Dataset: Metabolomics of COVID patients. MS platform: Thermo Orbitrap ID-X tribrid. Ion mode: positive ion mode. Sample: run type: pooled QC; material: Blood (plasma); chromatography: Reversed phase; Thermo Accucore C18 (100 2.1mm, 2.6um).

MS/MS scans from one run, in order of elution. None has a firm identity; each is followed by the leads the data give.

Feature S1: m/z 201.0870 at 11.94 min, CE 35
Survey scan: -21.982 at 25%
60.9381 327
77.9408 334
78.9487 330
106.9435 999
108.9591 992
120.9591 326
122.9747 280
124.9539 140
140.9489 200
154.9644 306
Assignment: Reads as inorganic or metal-containing ion.

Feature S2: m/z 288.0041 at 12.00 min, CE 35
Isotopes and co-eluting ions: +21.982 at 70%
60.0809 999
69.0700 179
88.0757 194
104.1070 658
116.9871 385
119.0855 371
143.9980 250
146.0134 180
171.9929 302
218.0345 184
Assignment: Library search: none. No formula scored well. By mass alone: 69.0700 C5H9+, 60.0809 C3H10N+.

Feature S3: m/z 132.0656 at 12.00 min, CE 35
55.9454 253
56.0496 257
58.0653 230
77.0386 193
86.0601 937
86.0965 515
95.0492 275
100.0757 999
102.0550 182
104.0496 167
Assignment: Main product ions: 102.0550 C4H8NO2+, 86.0601 C4H8NO+, 58.0653 C3H8N+, 56.0496 C3H6N+. The ion is C5H10NO3+. Possibly formed in the source. The spectrum may be mixed.

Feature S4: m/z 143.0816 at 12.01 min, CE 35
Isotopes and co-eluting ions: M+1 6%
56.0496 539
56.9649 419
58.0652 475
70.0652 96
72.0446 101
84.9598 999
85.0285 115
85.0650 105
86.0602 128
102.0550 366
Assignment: The ion is C6H11N2O2+.

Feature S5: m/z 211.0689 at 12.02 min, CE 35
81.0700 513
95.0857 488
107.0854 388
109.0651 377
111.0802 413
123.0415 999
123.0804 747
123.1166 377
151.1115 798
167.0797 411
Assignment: The ion is C7H12N2NaO4+. This ion alone may not settle the call. The spectrum may be mixed.

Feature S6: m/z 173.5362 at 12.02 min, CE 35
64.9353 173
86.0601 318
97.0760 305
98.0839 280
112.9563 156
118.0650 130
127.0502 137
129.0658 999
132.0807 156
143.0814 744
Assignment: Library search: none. No formula scored well. The spectrum may be mixed.

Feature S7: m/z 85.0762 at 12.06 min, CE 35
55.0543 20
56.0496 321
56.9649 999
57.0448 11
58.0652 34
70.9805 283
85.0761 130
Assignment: The ion is C4H9N2+. Possibly formed in the source. Some main peaks are unassigned, so the spectrum may be mixed. The spectrum may be mixed.

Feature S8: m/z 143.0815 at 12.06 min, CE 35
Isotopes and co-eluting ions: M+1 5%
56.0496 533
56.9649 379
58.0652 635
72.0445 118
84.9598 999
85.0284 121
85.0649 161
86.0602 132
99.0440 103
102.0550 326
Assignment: The ion is C6H11N2O2+.

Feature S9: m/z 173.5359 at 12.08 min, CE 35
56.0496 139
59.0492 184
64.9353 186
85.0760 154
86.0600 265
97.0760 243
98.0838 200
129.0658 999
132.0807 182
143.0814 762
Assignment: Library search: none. No formula scored well.

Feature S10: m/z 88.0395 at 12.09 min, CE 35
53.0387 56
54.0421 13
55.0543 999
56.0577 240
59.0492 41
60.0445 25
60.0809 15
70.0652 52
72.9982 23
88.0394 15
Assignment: Tentative composition C3H6NO2+. The call may need more than this one scan. Some main peaks are unassigned, so the spectrum may be mixed. The spectrum may be mixed.

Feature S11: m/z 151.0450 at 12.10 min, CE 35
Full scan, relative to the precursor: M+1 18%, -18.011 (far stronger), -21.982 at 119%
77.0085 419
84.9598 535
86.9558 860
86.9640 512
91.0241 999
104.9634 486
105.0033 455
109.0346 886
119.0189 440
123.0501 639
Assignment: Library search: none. No formula scored well. Precursor loses CO to 123.0501, C2H2O to 109.0346, C2H6O to 105.0033, C2H4O2 to 91.0241.

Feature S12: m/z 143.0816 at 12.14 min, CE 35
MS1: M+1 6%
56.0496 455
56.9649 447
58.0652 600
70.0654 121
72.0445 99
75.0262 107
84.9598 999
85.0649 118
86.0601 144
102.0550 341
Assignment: The ion is C6H11N2O2+.

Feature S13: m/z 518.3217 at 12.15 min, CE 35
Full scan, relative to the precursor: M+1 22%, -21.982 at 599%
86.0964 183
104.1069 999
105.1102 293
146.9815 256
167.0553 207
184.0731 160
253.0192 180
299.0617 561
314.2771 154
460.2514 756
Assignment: [M+Na]+ of LPC 16:0, C24H50NO7P.

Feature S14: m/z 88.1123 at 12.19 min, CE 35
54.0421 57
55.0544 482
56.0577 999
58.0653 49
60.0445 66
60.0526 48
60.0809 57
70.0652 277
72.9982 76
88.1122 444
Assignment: Peaks explained: 60.0809 C3H10N+, 58.0653 C3H8N+. Tentative composition C5H14N+. The spectrum may be mixed.

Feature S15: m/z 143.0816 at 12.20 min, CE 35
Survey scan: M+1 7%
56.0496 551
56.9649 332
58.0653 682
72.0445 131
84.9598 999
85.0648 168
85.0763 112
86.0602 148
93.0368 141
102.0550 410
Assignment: The ion is C6H11N2O2+.

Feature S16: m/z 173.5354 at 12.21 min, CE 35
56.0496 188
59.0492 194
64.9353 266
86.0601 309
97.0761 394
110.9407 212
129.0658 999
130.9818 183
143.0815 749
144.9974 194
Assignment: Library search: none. No formula scored well. The spectrum may be mixed.

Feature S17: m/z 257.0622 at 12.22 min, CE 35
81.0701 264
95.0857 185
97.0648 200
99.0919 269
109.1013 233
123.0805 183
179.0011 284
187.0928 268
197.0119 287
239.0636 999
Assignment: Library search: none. No formula scored well. By mass alone: 97.0648 C6H9O+. The spectrum may be mixed.

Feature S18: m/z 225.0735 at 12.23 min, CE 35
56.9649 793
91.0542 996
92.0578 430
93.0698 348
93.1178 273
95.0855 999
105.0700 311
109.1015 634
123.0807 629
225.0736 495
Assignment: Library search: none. No formula scored well. By mass alone: 123.0807 C8H11O+, 95.0855 C7H11+, 93.0698 C7H9+. The spectrum may be mixed.

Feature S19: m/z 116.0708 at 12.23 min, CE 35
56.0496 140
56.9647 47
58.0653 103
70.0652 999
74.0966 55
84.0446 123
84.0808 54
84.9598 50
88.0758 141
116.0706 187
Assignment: Likely formula C5H9NO2 ([M+H]+, ion C5H10NO2+). Class: Carboxylic acids and derivatives. The spectrum may be mixed.
Possible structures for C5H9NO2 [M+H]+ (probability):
- Proline, O=C(O)C1CCCN1, p=0.35
- none of these, p=0.65

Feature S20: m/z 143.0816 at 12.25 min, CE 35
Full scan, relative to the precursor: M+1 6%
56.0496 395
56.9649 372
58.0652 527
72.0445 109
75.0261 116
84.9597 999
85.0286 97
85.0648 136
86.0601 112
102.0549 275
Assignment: The ion is C6H11N2O2+.

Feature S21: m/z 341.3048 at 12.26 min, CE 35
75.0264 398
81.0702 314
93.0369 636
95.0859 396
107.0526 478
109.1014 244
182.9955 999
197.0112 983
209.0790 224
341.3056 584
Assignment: The ion is C21H41O3+. This ion alone may not settle the call. Some main peaks are unassigned, so the spectrum may be mixed. The spectrum may be mixed.

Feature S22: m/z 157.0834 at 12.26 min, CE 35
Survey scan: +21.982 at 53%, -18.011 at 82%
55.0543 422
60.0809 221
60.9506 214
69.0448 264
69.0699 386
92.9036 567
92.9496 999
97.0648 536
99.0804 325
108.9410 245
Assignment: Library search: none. No formula scored well.

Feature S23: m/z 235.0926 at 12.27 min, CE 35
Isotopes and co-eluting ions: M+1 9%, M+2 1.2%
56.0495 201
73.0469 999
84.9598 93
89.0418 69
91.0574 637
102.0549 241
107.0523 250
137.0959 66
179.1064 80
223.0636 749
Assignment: Reads as metal adduct ion.

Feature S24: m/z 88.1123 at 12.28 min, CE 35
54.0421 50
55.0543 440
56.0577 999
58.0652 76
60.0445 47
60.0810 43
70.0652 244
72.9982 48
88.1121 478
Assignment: Tentative composition C5H14N+. The spectrum may be mixed.

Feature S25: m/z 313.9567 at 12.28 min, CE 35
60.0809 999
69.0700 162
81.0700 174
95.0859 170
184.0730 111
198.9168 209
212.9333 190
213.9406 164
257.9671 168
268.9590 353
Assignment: Reads as inorganic or metal-containing ion.

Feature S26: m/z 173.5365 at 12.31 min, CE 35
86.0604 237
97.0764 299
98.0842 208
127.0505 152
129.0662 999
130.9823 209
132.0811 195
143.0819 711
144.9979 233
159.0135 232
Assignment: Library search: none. No formula scored well. The spectrum may be mixed.

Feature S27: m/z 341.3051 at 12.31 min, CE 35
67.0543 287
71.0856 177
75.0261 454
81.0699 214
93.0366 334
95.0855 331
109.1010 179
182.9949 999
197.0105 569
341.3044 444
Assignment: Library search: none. No formula scored well. By mass alone: 109.1010 C8H13+, 95.0855 C7H11+, 81.0699 C6H9+, 71.0856 C5H11+, 67.0543 C5H7+. The spectrum may be mixed.

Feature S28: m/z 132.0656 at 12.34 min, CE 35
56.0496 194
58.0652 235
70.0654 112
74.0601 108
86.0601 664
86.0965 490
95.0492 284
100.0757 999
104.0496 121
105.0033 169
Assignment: Likely formula C5H9NO3 ([M+H]+, ion C5H10NO3+). The spectrum may be mixed.

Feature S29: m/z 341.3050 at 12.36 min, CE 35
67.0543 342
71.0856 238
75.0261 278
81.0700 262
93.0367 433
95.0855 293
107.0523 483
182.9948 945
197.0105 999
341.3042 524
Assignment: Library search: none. No formula scored well. By mass alone: 95.0855 C7H11+, 81.0700 C6H9+, 71.0856 C5H11+, 67.0543 C5H7+. The spectrum may be mixed.

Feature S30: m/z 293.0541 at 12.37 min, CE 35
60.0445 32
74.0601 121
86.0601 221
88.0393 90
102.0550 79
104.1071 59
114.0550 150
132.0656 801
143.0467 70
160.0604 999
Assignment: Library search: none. Candidate ion formulas, none certain: C9H14N2O7P+ 0.11. By mass alone: 160.0604 C6H10NO4+, 132.0656 C5H10NO3+, 114.0550 C5H8NO2+, 102.0550 C4H8NO2+, 88.0393 C3H6NO2+, 86.0601 C4H8NO+, 74.0601 C3H8NO+. The spectrum may be mixed.
